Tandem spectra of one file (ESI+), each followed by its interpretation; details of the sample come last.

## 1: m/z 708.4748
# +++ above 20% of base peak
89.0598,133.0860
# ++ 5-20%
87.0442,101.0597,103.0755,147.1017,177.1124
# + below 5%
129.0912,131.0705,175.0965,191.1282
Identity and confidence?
C32H70NO15+; most likely C32H66O15 as [M+NH4]+. No structure assigned. Likely class: Organooxygen compounds. Estimated probability 0.85. Retention time: 3.2 min.
Annotated peaks: m/z 87.0442 C4H7O2+; m/z 89.0598 C4H9O2+; m/z 101.0597 C5H9O2+; m/z 103.0755 C5H11O2+; m/z 133.0860 C6H13O3+; m/z 147.1017 C7H15O3+; m/z 177.1124 C8H17O4+; m/z 191.1282 C9H19O4+

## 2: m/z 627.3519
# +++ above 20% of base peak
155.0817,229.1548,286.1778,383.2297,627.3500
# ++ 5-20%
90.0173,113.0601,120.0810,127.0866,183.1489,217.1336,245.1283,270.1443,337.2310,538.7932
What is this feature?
Likely Isoleucine, L-prolyl-phenylalanyl-prolylglycyl-prolyl-, CCC(C)C(NC(=O)C1CCCN1C(=O)CNC(=O)C1CCCN1C(=O)C(Cc1ccccc1)NC(=O)C1CCCN1)C(=O)O or a close isomer (C32H46N6O7, [M+H]+). Likely class: Polypeptides. Estimated probability 0.72. Retention time: 2.8 min.
Ranked candidates for C32H46N6O7 [M+H]+: Isoleucine, L-prolyl-phenylalanyl-prolylglycyl-prolyl-, CCC(C)C(NC(=O)C1CCCN1C(=O)CNC(=O)C1CCCN1C(=O)C(Cc1ccccc1)NC(=O)C1CCCN1)C(=O)O, p=72%; CC(C)CC(NC(=O)C1CCCN1C(=O)CNC(=O)C1CCCN1C(=O)C(Cc1ccccc1)NC(=O)C1CCCN1)C(=O)O (in silico), p=3%; none of these, p=25%
Annotated peaks: m/z 113.0601 C6H9O2+; m/z 120.0810 C8H10N+; m/z 127.0866 C6H11N2O+; m/z 155.0817 C7H11N2O2+; m/z 183.1489 C10H19N2O+; m/z 217.1336 C13H17N2O+; m/z 229.1548 C11H21N2O3+; m/z 245.1283 C14H17N2O2+; m/z 270.1443 C12H20N3O4+; m/z 383.2297 C18H31N4O5+; m/z 627.3500 precursor

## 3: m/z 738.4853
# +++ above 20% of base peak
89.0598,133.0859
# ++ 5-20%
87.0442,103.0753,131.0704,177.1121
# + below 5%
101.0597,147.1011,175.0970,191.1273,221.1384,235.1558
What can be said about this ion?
C33H72NO16+; most likely C33H68O16 as [M+NH4]+. No structure assigned. Likely class: Organooxygen compounds. Estimated probability 0.81. Retention time: 3.1 min.
Ranked candidates for C33H68O16 [M+NH4]+: CCCOCCOCCOCCOCCOCCOCCOCCOCCOCCOCCOCCOCCOCCOCCOCCO, p=20%; none of these, p=80%
Annotated peaks: m/z 87.0442 C4H7O2+; m/z 89.0598 C4H9O2+; m/z 103.0753 C5H11O2+; m/z 131.0704 C6H11O3+; m/z 133.0859 C6H13O3+; m/z 177.1121 C8H17O4+

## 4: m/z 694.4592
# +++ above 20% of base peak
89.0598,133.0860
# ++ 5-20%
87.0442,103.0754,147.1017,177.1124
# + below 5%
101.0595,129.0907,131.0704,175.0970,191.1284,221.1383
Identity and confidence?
C31H68NO15+; most likely C31H64O15 as [M+NH4]+. No structure assigned. Likely class: Organooxygen compounds. Estimated probability 0.85. Retention time: 3.0 min.
Annotated peaks: m/z 87.0442 C4H7O2+; m/z 89.0598 C4H9O2+; m/z 101.0595 C5H9O2+; m/z 103.0754 C5H11O2+; m/z 131.0704 C6H11O3+; m/z 133.0860 C6H13O3+; m/z 147.1017 C7H15O3+; m/z 177.1124 C8H17O4+; m/z 191.1284 C9H19O4+

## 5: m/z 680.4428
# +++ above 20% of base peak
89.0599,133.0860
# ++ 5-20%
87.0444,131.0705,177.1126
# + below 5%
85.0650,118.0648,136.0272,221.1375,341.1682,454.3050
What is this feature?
C30H66NO15+; most likely C30H62O15 as [M+NH4]+. No structure assigned. Likely class: Organooxygen compounds. Estimated probability 0.87. Retention time: 2.9 min.
Ranked candidates for C30H62O15 [M+NH4]+: CCOCCOCCOCCOCCOCCOCCOCCOCCOCCOCCOCCOCCOCCOCCO, p=43%; OCCOCCOCCOCCOCCOCCOCCCCOCCOCCOCCOCCOCCOCCOCCO, p=17%; none of these, p=40%
Annotated peaks: m/z 87.0444 C4H7O2+; m/z 89.0599 C4H9O2+; m/z 131.0705 C6H11O3+; m/z 133.0860 C6H13O3+; m/z 177.1126 C8H17O4+

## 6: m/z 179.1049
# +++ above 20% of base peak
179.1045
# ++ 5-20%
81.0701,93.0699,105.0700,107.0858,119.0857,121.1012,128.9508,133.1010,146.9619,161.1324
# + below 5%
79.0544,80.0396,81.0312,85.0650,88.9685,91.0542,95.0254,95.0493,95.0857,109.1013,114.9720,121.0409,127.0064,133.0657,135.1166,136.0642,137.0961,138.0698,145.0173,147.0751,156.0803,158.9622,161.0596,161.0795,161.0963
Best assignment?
By mass alone: 137.0961 C9H13O+, 135.1166 C10H15+, 133.1010 C10H13+, 121.1012 C9H13+, 119.0857 C9H11+, 109.1013 C8H13+, 107.0858 C8H11+, 105.0700 C8H9+, 95.0857 C7H11+, 95.0493 C6H7O+, 93.0699 C7H9+, 91.0542 C7H7+, 85.0650 C5H9O+, 81.0701 C6H9+, 79.0544 C6H7+. Possible markers: 91.0542 (benzyl or tropylium). Retention time: 2.8 min.

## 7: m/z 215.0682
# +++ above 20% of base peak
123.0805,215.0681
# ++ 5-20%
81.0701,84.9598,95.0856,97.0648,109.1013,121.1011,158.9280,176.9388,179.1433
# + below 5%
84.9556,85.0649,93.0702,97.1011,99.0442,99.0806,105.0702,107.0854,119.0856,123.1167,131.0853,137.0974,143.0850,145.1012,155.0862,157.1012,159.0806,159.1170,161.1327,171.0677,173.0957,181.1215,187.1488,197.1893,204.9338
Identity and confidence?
C11H12NaO3+; most likely C11H12O3 as [M+Na]+. No structure assigned. Retention time: 3.2 min.

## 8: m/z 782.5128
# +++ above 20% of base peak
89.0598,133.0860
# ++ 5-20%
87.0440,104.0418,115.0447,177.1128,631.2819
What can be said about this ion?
Ion formula probably C35H76NO17+. Estimated probability 0.63. Retention time: 3.1 min.
Annotated peaks: m/z 87.0440 C4H7O2+; m/z 89.0598 C4H9O2+; m/z 133.0860 C6H13O3+; m/z 177.1128 C8H17O4+

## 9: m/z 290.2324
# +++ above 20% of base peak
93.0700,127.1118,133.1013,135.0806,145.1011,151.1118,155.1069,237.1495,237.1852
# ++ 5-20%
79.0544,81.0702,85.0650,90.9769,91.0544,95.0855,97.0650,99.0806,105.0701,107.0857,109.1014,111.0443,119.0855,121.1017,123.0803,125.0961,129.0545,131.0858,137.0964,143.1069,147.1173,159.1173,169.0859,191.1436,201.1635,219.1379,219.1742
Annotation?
C15H32NO4+; most likely C15H28O4 as [M+NH4]+. No structure assigned. Estimated probability 0.89. Retention time: 2.8 min.
Annotated peaks: m/z 79.0544 C6H7+; m/z 81.0702 C6H9+; m/z 85.0650 C5H9O+; m/z 91.0544 C7H7+; m/z 93.0700 C7H9+; m/z 95.0855 C7H11+; m/z 97.0650 C6H9O+; m/z 99.0806 C6H11O+; m/z 105.0701 C8H9+; m/z 107.0857 C8H11+; m/z 109.1014 C8H13+; m/z 111.0443 C6H7O2+; m/z 119.0855 C9H11+; m/z 121.1017 C9H13+; m/z 123.0803 C8H11O+; m/z 125.0961 C8H13O+; m/z 127.1118 C8H15O+; m/z 129.0545 C6H9O3+; m/z 131.0858 C10H11+; m/z 133.1013 C10H13+; m/z 135.0806 C9H11O+; m/z 137.0964 C9H13O+; m/z 143.1069 C8H15O2+; m/z 145.1011 C11H13+; m/z 147.1173 C11H15+; m/z 151.1118 C10H15O+; m/z 155.1069 C9H15O2+; m/z 159.1173 C12H15+; m/z 191.1436 C13H19O+; m/z 201.1635 C15H21+; m/z 219.1742 C15H23O+; m/z 237.1852 C15H25O2+

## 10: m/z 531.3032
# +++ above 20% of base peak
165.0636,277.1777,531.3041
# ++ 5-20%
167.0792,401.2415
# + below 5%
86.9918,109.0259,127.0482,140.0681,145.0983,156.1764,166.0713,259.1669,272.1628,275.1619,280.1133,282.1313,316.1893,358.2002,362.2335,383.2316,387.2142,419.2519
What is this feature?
C27H44N2NaO7+; most likely C27H44N2O7 as [M+Na]+. No structure assigned. Another ion of the same compound would help confirm this. Estimated probability 0.75. Retention time: 3.1 min.
Annotated peaks: m/z 109.0259 C4H6NaO2+; m/z 140.0681 C5H11NNaO2+; m/z 165.0636 C6H10N2NaO2+; m/z 166.0713 C5H12NO5+; m/z 167.0792 C6H12N2NaO2+; m/z 259.1669 C15H24NaO2+; m/z 272.1628 C15H23NNaO2+; m/z 275.1619 C15H24NaO3+; m/z 277.1777 C15H26NaO3+; m/z 316.1893 C17H27NNaO3+; m/z 358.2002 C19H29NNaO4+; m/z 362.2335 C21H32NO4+; m/z 401.2415 C21H34N2NaO4+; m/z 419.2519 C21H36N2NaO5+; m/z 531.3041 precursor

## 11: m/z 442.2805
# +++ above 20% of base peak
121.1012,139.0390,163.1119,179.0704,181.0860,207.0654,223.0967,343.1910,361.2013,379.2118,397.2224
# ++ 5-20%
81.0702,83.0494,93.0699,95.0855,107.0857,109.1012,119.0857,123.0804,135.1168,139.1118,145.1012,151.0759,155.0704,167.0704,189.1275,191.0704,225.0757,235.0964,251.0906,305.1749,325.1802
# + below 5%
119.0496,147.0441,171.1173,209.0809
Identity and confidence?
Ion formula probably C23H40NO7+. Estimated probability 0.70. Retention time: 3.2 min.
Annotated peaks: m/z 81.0702 C6H9+; m/z 83.0494 C5H7O+; m/z 93.0699 C7H9+; m/z 95.0855 C7H11+; m/z 107.0857 C8H11+; m/z 109.1012 C8H13+; m/z 119.0496 C8H7O+; m/z 119.0857 C9H11+; m/z 121.1012 C9H13+; m/z 123.0804 C8H11O+; m/z 135.1168 C10H15+; m/z 139.0390 C7H7O3+; m/z 139.1118 C9H15O+; m/z 145.1012 C11H13+; m/z 147.0441 C9H7O2+; m/z 151.0759 C9H11O2+; m/z 155.0704 C8H11O3+; m/z 163.1119 C11H15O+; m/z 167.0704 C9H11O3+; m/z 171.1173 C13H15+; m/z 179.0704 C10H11O3+; m/z 181.0860 C10H13O3+; m/z 189.1275 C13H17O+; m/z 191.0704 C11H11O3+; m/z 207.0654 C11H11O4+; m/z 209.0809 C11H13O4+; m/z 223.0967 C12H15O4+; m/z 225.0757 C11H13O5+; m/z 235.0964 C13H15O4+; m/z 325.1802 C21H25O3+; m/z 343.1910 C21H27O4+; m/z 361.2013 C21H29O5+; m/z 379.2118 C21H31O6+; m/z 397.2224 C21H33O7+

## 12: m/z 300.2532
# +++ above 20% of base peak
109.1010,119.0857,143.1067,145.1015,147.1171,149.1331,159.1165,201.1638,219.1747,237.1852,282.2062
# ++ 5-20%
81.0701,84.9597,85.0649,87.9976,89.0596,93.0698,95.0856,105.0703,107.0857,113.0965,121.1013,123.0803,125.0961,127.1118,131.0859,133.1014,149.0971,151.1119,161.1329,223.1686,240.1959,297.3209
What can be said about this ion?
Ranked ion formulas (unconfirmed): C17H34NO3+ 0.72. If right, neutral C17H33NO3, [M+H]+. Assuming C17H34NO3+: peaks explained: 240.1959 C14H26NO2+, 237.1852 C15H25O2+, 223.1686 C14H23O2+, 219.1747 C15H23O+, 201.1638 C15H21+, 161.1329 C12H17+, 159.1165 C12H15+, 151.1119 C10H15O+, 149.1331 C11H17+, 149.0971 C10H13O+, 147.1171 C11H15+, 145.1015 C11H13+, 143.1067 C8H15O2+, 133.1014 C10H13+, 131.0859 C10H11+, 127.1118 C8H15O+, 125.0961 C8H13O+, 123.0803 C8H11O+, 121.1013 C9H13+, 119.0857 C9H11+, 113.0965 C7H13O+, 109.1010 C8H13+, 107.0857 C8H11+, 105.0703 C8H9+, 95.0856 C7H11+, 93.0698 C7H9+, 85.0649 C5H9O+, 81.0701 C6H9+. Retention time: 3.2 min.

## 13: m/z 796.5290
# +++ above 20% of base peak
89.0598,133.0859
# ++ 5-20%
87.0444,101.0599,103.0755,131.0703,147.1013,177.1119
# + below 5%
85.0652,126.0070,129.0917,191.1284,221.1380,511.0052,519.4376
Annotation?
C36H78NO17+; most likely C36H74O17 as [M+NH4]+. No structure assigned. Likely class: Organooxygen compounds. Estimated probability 0.79. Retention time: 3.2 min.
Annotated peaks: m/z 87.0444 C4H7O2+; m/z 89.0598 C4H9O2+; m/z 101.0599 C5H9O2+; m/z 103.0755 C5H11O2+; m/z 131.0703 C6H11O3+; m/z 133.0859 C6H13O3+; m/z 147.1013 C7H15O3+; m/z 177.1119 C8H17O4+

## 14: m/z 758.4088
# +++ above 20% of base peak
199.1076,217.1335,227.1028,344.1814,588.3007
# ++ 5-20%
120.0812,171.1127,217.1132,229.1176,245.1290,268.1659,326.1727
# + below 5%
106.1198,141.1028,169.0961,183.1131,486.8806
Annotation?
C37H56N7O10+; most likely C37H55N7O10 as [M+H]+. No structure assigned. Estimated probability 0.82. Retention time: 2.8 min.
Ranked candidates for C37H55N7O10 [M+H]+: CC(NC(=O)C(N)C(C)C)C(=O)N1CCCC1C(=O)NC(Cc1ccccc1)C(=O)N1CCCC1C(=O)NC(CCC(=O)O)C(=O)NC(C(=O)O)C(C)C (in silico), p=15%; none of these, p=85%
Annotated peaks: m/z 120.0812 C8H10N+; m/z 171.1127 C8H15N2O2+; m/z 183.1131 C9H15N2O2+; m/z 199.1076 C9H15N2O3+; m/z 217.1335 C13H17N2O+; m/z 227.1028 C10H15N2O4+; m/z 229.1176 C10H17N2O4+; m/z 245.1290 C14H17N2O2+; m/z 268.1659 C13H22N3O3+; m/z 326.1727 C16H20N7O+; m/z 344.1814 C15H26N3O6+; m/z 588.3007 C24H42N7O10+

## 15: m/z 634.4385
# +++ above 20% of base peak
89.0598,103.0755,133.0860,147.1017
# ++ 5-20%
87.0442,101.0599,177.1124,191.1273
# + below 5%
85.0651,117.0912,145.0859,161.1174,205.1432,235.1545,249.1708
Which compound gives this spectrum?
C29H64NO13+; most likely C29H60O13 as [M+NH4]+. No structure assigned. Likely class: Organooxygen compounds. Estimated probability 0.87. Retention time: 3.2 min.
Ranked candidates for C29H60O13 [M+NH4]+: CCCCOCCOCCOCCOCCOCCOCCOCCOCCOCCOCCOCCOCCOC, p=14%; none of these, p=86%
Annotated peaks: m/z 87.0442 C4H7O2+; m/z 89.0598 C4H9O2+; m/z 101.0599 C5H9O2+; m/z 103.0755 C5H11O2+; m/z 133.0860 C6H13O3+; m/z 147.1017 C7H15O3+; m/z 177.1124 C8H17O4+; m/z 191.1273 C9H19O4+

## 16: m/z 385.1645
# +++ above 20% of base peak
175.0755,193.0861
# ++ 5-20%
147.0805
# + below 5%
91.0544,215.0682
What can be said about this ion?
The ion at 193.0861 would be the monomer if this is a proton-bound dimer. Ranked ion formulas (unconfirmed): C22H25O6+ 0.85. Assuming C22H25O6+: peaks explained: 193.0861 C11H13O3+, 175.0755 C11H11O2+, 147.0805 C10H11O+, 91.0544 C7H7+. Retention time: 2.9 min.

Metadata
Sample origin: Eutypa lata
Acquired on: Q Exactive
Preparation in this study: Fungal culture extracts analysed by LC-MS on a Q Exactive.
Extract: culture extract
Title: Fungal siderophores with iron-addition
Repository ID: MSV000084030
